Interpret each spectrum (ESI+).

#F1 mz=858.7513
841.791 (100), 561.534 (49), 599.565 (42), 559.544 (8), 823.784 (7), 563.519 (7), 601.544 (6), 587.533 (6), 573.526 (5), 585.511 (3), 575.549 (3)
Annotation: Ion formula C54H100NO6+; adduct and structure open. This scan alone may not settle the call. Much of the strong signal is not assigned to this ion. Observed at 27.1 min.

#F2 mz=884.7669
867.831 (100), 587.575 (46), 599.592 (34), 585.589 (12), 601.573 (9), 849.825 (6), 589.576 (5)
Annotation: Ion formula probably C56H102NO6+. Much of the strong signal is not assigned to this ion. Observed at 27.1 min.

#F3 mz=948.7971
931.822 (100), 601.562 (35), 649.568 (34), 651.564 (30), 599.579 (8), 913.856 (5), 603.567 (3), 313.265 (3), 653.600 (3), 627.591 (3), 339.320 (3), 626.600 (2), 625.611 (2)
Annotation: Ion formula C61H106NO6+; adduct and structure open. This scan alone may not settle the call. Much of the strong signal is not assigned to this ion. Observed at 27.2 min.

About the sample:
Source: Homo sapiens
Instrument: LTQ Velos ETD
Run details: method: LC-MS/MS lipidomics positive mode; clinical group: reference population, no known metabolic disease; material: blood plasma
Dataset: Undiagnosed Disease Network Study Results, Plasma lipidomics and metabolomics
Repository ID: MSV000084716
